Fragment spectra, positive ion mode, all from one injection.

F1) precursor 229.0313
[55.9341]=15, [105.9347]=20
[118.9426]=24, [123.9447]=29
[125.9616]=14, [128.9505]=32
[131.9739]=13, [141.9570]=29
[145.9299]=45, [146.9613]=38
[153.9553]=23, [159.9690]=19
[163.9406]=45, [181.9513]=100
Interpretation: Likely inorganic or metal-containing ion. Confidence 0.65. It comes off at 0.9 min.

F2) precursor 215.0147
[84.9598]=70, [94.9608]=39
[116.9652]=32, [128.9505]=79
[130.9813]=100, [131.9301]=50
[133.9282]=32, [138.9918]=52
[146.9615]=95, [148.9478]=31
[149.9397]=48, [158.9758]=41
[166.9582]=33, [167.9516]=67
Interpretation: Likely inorganic or metal-containing ion. Confidence 0.65. It comes off at 0.9 min.

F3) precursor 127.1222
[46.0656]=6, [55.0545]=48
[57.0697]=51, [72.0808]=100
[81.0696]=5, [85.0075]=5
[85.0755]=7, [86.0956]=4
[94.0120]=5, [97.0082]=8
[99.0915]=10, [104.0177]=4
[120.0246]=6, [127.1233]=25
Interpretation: Ion C7H15N2+, likely [M+H]+ of C7H14N2; structure open. Confidence 0.88. It comes off at 7.0 min.
Peak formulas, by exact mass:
  127.1233 C7H15N2+ (precursor)
  99.0915 C5H11N2+ loss of C2H4
  86.0956 C5H12N+ loss of C2H3N
  85.0755 C4H9N2+ loss of C3H6
  81.0696 C6H9+ loss of CH6N2
  72.0808 C4H10N+ loss of C3H5N
  57.0697 C4H9+ loss of C3H6N2
  55.0545 C4H7+ loss of C3H8N2
  46.0656 C2H8N+ loss of C5H7N

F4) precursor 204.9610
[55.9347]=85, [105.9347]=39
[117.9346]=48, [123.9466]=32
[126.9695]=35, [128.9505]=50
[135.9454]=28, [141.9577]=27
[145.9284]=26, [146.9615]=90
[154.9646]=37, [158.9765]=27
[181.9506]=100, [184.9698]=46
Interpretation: Likely inorganic or metal-containing ion. Confidence 0.80. It comes off at 2.7 min.

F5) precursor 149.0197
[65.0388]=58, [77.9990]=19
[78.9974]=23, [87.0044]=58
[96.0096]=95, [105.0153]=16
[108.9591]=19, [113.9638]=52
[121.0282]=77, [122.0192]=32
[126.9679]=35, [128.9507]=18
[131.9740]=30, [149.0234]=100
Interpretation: Low-mass fragments fit 65.0388 C5H5+. Formula: undetermined. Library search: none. It comes off at 0.5 min.

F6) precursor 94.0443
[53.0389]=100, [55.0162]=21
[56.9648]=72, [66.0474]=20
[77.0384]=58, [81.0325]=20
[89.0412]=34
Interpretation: Formula: undetermined. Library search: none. It comes off at 5.3 min.

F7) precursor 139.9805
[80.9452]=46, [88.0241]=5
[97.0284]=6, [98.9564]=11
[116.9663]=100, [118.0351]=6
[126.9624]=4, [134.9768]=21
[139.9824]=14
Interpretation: Likely inorganic or metal-containing ion. Confidence 0.80. It comes off at 3.9 min.

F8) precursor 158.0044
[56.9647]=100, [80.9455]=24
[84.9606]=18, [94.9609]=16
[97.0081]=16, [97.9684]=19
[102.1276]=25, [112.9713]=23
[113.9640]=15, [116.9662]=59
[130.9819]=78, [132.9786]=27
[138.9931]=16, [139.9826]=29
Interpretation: Likely inorganic or metal-containing ion. Confidence 0.80. It comes off at 4.7 min.

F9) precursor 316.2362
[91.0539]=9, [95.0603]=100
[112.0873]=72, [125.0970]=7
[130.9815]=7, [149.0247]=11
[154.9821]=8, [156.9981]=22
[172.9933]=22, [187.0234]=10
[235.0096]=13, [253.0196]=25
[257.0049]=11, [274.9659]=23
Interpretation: Tentative composition C19H30N3O+. Confidence 0.61. It comes off at 7.1 min.
Peak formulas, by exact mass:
  125.0970 C8H13O+
  112.0873 C5H10N3+
  95.0603 C5H7N2+
  91.0539 C7H7+

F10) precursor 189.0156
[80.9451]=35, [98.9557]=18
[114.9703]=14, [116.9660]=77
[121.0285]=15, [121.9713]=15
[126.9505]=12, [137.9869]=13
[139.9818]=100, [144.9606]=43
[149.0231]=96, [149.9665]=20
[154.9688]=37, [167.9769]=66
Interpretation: Likely inorganic or metal-containing ion. Confidence 0.80. It comes off at 4.4 min.

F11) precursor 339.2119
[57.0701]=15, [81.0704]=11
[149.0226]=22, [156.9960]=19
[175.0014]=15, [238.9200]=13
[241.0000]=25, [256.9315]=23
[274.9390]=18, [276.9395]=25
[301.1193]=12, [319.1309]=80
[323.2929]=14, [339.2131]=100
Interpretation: Low-mass fragments fit 81.0704 C6H9+, 57.0701 C4H9+. Formula: undetermined. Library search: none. It comes off at 7.2 min.

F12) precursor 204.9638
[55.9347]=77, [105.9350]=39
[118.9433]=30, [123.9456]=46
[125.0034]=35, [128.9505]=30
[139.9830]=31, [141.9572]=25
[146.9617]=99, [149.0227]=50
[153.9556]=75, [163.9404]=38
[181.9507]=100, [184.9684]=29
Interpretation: Likely inorganic or metal-containing ion. Confidence 0.80. It comes off at 4.1 min.

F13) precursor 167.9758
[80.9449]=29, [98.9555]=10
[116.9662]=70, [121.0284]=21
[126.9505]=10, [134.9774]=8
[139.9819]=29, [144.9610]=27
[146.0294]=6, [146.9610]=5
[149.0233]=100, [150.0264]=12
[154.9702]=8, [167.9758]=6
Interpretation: Losses from the precursor: CO to 139.9819. Formula: undetermined. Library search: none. It comes off at 2.8 min.

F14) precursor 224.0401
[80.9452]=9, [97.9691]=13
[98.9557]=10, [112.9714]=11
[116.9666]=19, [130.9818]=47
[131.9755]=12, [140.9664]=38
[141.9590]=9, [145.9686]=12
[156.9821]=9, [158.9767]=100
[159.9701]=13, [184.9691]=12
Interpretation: Likely inorganic or metal-containing ion. Confidence 0.80. It comes off at 0.5 min.

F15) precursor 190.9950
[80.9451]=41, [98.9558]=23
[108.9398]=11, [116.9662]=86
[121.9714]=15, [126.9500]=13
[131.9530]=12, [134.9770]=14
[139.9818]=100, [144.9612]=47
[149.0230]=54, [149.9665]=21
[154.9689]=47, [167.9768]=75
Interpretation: Likely inorganic or metal-containing ion. Confidence 0.80. It comes off at 3.9 min.

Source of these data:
Species: Taonia atomaria
Mass spectrometer: LCMS-qTOF
Preparation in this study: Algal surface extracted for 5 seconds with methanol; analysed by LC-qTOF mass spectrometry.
Study design: Surface metabolites of the brown alga Taonia atomaria were extracted by a brief methanol rinse and profiled by LC-MS as part of the COHESION project.
Material: algal surface extract
Extract: methanol, 5 s surface rinse
Data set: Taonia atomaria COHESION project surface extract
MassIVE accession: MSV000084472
